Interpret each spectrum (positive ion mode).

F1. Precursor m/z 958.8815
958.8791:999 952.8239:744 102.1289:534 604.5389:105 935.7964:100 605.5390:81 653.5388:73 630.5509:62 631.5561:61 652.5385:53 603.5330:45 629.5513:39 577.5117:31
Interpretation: Tentative composition C61H116NO6+. RT 10.5 min.

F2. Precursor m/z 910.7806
910.7863:999[C58H104NO6+ (precursor)] 901.7919:215 563.5032:174[C36H67O4+] 589.5190:99[C38H69O4+] 579.5251:96 578.5212:74 577.5168:66[C37H69O4+] 900.7932:63 893.7603:44[C58H101O6+ (NH3 lost)] 580.5281:44 603.5331:44[C39H71O4+] 611.5048:41[C40H67O4+] 884.7654:33 627.5261:33[C40H69NO4+•] 601.5081:30[C38H67NO4+•] 625.5175:28[C41H69O4+] 637.5208:26[C42H69O4+] 602.5163:23[C38H68NO4+] 628.5280:23[C40H70NO4+] 651.5345:22[C43H71O4+] 892.8498:20 626.5206:18 600.5073:18 630.6148:16 576.5094:14 623.4992:14 339.2876:14 883.7609:13 613.5197:12[C40H69O4+] 596.8539:10 287.2372:10[C20H31O+] 604.5296:9[C38H70NO4+] 575.5016:9[C37H67O4+]
Interpretation: Tentative composition C58H104NO6+. RT 10.4 min.

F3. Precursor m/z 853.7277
853.7230:999[C53H98NaO6+ (precursor)] 575.5006:239[C35H68NaO4+] 549.4853:136[C33H66NaO4+] 577.5154:127[C35H70NaO4+] 551.5012:85 603.5298:38[C37H72NaO4+] 597.4834:11[C37H66NaO4+]
Interpretation: Tentative composition C53H98NaO6+. Likely class: Glycerolipids. RT 10.4 min.

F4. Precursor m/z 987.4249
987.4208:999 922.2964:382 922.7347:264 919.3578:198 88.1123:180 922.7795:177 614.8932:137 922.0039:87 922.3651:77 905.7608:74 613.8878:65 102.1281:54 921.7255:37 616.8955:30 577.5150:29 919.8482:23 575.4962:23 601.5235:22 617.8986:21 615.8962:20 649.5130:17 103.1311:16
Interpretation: Fragments with one fitting formula: 102.1281 C6H16N+, 88.1123 C5H14N+. No formula scored well. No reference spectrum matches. RT 10.5 min.

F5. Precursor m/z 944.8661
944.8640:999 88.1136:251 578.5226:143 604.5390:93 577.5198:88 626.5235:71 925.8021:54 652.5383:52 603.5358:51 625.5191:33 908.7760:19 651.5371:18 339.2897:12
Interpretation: The ion is C60H114NO6+. This scan alone may not settle the call. RT 10.5 min.

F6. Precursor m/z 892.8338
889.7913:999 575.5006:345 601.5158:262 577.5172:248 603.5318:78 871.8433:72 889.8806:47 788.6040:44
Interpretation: The ion is C56H110NO6+. Some main peaks are unassigned, so the spectrum may be mixed. RT 10.4 min.

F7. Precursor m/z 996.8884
926.8175:999[C59H108NO6+ (C5H10 lost)] 627.5342:352[C41H71O4+] 603.5361:307[C39H71O4+] 577.5187:275[C37H69O4+] 996.8955:250[C64H118NO6+ (precursor)] 653.5497:236[C43H73O4+] 909.7883:196[C59H105O6+ (C5H13N lost)] 605.5511:122[C39H73O4+] 625.5195:46[C41H69O4+] 88.1130:46
Interpretation: Tentative composition C64H118NO6+. This scan alone may not settle the call. RT 10.6 min.

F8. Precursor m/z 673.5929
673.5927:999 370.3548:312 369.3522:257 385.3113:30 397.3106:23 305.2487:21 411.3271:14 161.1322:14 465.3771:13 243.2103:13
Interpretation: Tentative composition C47H77O2+. RT 10.6 min.

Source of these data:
Species: Mus musculus
Preparation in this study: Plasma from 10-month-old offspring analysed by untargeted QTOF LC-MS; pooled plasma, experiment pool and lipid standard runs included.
Treatment: maternal Western high-fat diet, no BPA
Time: 10 months
Material: plasma
Dataset: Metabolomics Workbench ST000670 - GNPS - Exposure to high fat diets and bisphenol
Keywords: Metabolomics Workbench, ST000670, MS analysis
